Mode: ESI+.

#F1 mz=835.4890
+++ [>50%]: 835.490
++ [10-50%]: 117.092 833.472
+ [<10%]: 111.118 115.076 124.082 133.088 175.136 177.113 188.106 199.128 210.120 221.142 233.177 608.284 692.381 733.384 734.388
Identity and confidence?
Fragments with one fitting formula: 111.118 C8H15+. Retention 16.9 min.

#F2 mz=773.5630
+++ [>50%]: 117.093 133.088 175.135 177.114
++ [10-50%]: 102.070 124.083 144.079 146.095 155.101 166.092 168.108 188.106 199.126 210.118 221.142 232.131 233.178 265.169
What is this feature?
Ion C39H81O14+, likely [M+H]+ of C39H80O14; structure open. Confidence 0.79. Retention 18.2 min.
Annotated peaks: m/z 117.093 C6H13O2+ | m/z 175.135 C9H19O3+ | m/z 265.169 C12H25O6+

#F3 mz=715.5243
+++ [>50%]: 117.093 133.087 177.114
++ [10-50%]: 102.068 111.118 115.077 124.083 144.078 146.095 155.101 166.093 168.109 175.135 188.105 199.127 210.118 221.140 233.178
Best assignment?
Best ion formula, uncertain: C36H75O13+. Confidence 0.58. Retention 18.1 min.
Annotated peaks: m/z 111.118 C8H15+ | m/z 115.077 C6H11O2+ | m/z 117.093 C6H13O2+ | m/z 175.135 C9H19O3+

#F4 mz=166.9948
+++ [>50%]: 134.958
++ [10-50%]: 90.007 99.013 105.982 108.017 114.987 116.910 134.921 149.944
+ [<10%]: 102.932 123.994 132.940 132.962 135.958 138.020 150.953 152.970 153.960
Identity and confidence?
Reads as inorganic or metal-containing ion. Confidence 0.80. Retention 7.8 min.

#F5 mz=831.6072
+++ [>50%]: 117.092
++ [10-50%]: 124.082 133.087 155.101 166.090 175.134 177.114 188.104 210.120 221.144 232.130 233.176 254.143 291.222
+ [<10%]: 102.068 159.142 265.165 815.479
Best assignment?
Ion C42H87O15+, likely [M+H]+ of C42H86O15; structure open. A better scan would help confirm this. Confidence 0.73. Retention 17.2 min.
Annotated peaks: m/z 117.092 C6H13O2+ | m/z 175.134 C9H19O3+ | m/z 265.165 C12H25O6+ | m/z 291.222 C15H31O5+
Possible structures for C42H86O15 [M+H]+ (probability): CC(O)COC(C)COC(C)COC(C)COC(C)COC(C)COC(C)COC(C)COC(C)COC(C)COC(C)COC(C)COC(C)COC(C)CO (13%) | none of these (87%)

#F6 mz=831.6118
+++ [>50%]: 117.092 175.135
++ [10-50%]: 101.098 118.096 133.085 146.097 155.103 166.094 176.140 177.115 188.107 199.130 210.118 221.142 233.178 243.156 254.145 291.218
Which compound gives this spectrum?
Ion C42H87O15+, likely [M+H]+ of C42H86O15; structure open. Confidence 0.78. Retention 17.3 min.
Annotated peaks: m/z 101.098 C6H13O+ | m/z 117.092 C6H13O2+ | m/z 175.135 C9H19O3+ | m/z 291.218 C15H31O5+
Possible structures for C42H86O15 [M+H]+ (probability): CC(O)COC(C)COC(C)COC(C)COC(C)COC(C)COC(C)COC(C)COC(C)COC(C)COC(C)COC(C)COC(C)COC(C)CO (13%) | none of these (87%)

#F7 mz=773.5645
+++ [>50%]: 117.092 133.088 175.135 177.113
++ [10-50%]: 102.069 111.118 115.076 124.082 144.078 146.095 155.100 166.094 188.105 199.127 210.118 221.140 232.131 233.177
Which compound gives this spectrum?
Ion C39H81O14+, likely [M+H]+ of C39H80O14; structure open. Confidence 0.79. Retention 18.1 min.
Annotated peaks: m/z 111.118 C8H15+ | m/z 115.076 C6H11O2+ | m/z 117.092 C6H13O2+ | m/z 175.135 C9H19O3+

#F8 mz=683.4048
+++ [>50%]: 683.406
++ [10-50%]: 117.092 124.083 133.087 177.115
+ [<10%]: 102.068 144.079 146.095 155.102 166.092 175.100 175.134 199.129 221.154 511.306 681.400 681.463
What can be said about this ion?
Best ion formula, uncertain: C31H64KO13+. Confidence 0.51. Retention 16.1 min.
Annotated peaks: m/z 117.092 C6H13O2+ | m/z 175.134 C9H19O3+
Possible structures for C31H64O13 [M+K]+ (probability): CC(CO)OCC(C)OCC(C)OCC(C)OCC(C)OCC(C)OCC(C)OCCOCCOCCOCCOCCO (in silico) (8%) | CC(O)COC(C)COC(C)COC(C)COC(C)COC(C)COC(C)COCCOCCOCCOCCOCCO (in silico) (3%) | none of these (89%)

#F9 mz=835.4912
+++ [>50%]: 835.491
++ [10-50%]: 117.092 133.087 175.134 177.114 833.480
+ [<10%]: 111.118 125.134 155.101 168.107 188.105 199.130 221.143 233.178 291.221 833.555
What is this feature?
Fragments with one fitting formula: 125.134 C9H17+, 111.118 C8H15+. Retention 16.2 min.

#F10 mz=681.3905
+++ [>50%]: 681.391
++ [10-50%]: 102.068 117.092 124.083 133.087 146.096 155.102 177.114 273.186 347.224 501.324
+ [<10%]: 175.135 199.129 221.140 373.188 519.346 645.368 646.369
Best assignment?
Mass differences fit 2 H2O to 645.368, C6H12O6 to 501.324. Retention 16.9 min.

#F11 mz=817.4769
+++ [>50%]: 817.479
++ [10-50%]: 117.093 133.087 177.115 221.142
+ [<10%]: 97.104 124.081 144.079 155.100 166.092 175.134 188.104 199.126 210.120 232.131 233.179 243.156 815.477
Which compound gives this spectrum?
Fragments with one fitting formula: 97.104 C7H13+. Retention 17.3 min.

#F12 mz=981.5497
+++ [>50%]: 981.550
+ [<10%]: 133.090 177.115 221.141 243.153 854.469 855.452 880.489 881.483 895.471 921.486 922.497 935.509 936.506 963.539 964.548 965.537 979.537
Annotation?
Mass differences fit H2O to 963.539, C2H6O to 935.509. Retention 17.4 min.

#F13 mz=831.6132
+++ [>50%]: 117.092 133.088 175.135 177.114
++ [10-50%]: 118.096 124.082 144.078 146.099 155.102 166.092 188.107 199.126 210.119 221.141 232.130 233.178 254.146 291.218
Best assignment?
Ion C42H87O15+, likely [M+H]+ of C42H86O15; structure open. Confidence 0.78. Retention 17.9 min.
Annotated peaks: m/z 117.092 C6H13O2+ | m/z 175.135 C9H19O3+ | m/z 291.218 C15H31O5+
Possible structures for C42H86O15 [M+H]+ (probability): CC(O)COC(C)COC(C)COC(C)COC(C)COC(C)COC(C)COC(C)COC(C)COC(C)COC(C)COC(C)COC(C)COC(C)CO (13%) | none of these (87%)

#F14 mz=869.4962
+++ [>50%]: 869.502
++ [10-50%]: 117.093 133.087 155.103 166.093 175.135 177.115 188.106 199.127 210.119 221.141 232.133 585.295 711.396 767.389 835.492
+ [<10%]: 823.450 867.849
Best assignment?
Mass differences fit C2H6O to 823.450. Retention 17.8 min.

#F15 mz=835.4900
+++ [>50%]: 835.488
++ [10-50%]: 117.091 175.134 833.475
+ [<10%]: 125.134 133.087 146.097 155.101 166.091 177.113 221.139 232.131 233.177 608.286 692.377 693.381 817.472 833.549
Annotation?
Fragments with one fitting formula: 125.134 C9H17+. Retention 16.8 min.

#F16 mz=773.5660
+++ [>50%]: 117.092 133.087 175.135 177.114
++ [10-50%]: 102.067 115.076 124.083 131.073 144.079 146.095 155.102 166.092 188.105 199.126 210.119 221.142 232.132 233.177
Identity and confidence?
Ion C39H81O14+, likely [M+H]+ of C39H80O14; structure open. Likely class: Organooxygen compounds. Confidence 0.79. Retention 18.0 min.
Annotated peaks: m/z 115.076 C6H11O2+ | m/z 117.092 C6H13O2+ | m/z 175.135 C9H19O3+

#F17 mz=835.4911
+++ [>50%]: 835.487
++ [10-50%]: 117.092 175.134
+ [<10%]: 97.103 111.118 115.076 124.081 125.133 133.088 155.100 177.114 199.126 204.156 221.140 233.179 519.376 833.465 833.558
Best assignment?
Fragments with one fitting formula: 125.133 C9H17+, 111.118 C8H15+, 97.103 C7H13+. Retention 16.3 min.

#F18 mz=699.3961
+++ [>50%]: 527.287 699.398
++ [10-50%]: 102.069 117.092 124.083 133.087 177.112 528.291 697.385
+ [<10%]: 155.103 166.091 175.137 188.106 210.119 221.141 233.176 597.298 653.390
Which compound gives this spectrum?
Mass differences fit CH2O2 to 653.390. Retention 16.5 min.

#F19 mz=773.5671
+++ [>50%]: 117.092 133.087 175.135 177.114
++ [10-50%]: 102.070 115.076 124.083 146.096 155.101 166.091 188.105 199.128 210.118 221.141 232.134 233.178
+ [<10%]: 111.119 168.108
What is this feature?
Ion C39H81O14+, likely [M+H]+ of C39H80O14; structure open. Likely class: Organooxygen compounds. Confidence 0.79. Retention 17.6 min.
Annotated peaks: m/z 111.119 C8H15+ | m/z 115.076 C6H11O2+ | m/z 117.092 C6H13O2+ | m/z 175.135 C9H19O3+

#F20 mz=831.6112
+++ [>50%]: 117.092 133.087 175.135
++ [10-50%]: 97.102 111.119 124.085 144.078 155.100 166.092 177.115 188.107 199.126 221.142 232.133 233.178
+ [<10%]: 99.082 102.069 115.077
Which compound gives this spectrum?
Ion C42H87O15+, likely [M+H]+ of C42H86O15; structure open. Likely class: Organooxygen compounds. Confidence 0.79. Retention 18.0 min.
Annotated peaks: m/z 97.102 C7H13+ | m/z 99.082 C6H11O+ | m/z 111.119 C8H15+ | m/z 115.077 C6H11O2+ | m/z 117.092 C6H13O2+ | m/z 175.135 C9H19O3+
Possible structures for C42H86O15 [M+H]+ (probability): CC(O)COC(C)COC(C)COC(C)COC(C)COC(C)COC(C)COC(C)COC(C)COC(C)COC(C)COC(C)COC(C)COC(C)CO (13%) | none of these (87%)

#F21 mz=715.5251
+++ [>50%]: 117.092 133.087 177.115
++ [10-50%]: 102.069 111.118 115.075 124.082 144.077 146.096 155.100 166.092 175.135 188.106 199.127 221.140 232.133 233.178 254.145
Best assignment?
Best ion formula, uncertain: C36H75O13+. Confidence 0.58. Retention 18.0 min.
Annotated peaks: m/z 111.118 C8H15+ | m/z 115.075 C6H11O2+ | m/z 117.092 C6H13O2+ | m/z 175.135 C9H19O3+

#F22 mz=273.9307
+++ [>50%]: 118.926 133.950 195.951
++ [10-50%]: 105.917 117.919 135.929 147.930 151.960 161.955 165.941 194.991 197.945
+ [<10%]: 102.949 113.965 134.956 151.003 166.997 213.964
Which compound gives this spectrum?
Reads as inorganic or metal-containing ion. Confidence 0.80. Retention 5.9 min.

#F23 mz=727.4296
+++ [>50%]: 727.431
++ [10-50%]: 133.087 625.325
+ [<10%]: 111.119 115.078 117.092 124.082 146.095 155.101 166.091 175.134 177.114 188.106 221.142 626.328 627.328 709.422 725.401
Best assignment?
Mass differences fit H2O to 709.422. Fragments with one fitting formula: 115.078 C6H11O2+, 111.119 C8H15+. Retention 16.8 min.

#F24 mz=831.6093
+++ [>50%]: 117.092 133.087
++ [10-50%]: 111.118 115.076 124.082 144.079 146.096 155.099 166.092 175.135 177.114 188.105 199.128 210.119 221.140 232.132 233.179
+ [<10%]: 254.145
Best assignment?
Ion C42H87O15+, likely [M+H]+ of C42H86O15; structure open. A better scan would help confirm this. Confidence 0.71. Retention 18.1 min.
Annotated peaks: m/z 111.118 C8H15+ | m/z 115.076 C6H11O2+ | m/z 117.092 C6H13O2+ | m/z 175.135 C9H19O3+
Possible structures for C42H86O15 [M+H]+ (probability): CC(O)COC(C)COC(C)COC(C)COC(C)COC(C)COC(C)COC(C)COC(C)COC(C)COC(C)COC(C)COC(C)COC(C)CO (13%) | none of these (87%)

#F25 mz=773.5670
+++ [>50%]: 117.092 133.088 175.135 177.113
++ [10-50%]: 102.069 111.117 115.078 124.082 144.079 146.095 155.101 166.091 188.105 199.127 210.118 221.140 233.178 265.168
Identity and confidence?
Ion C39H81O14+, likely [M+H]+ of C39H80O14; structure open. Confidence 0.79. Retention 17.9 min.
Annotated peaks: m/z 111.117 C8H15+ | m/z 115.078 C6H11O2+ | m/z 117.092 C6H13O2+ | m/z 175.135 C9H19O3+ | m/z 265.168 C12H25O6+

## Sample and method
Organism or sample type: Nostoc calcicola
MS platform: impact
Sample: fraction: BB4
Dataset: Fractionation of strain 142 and 5
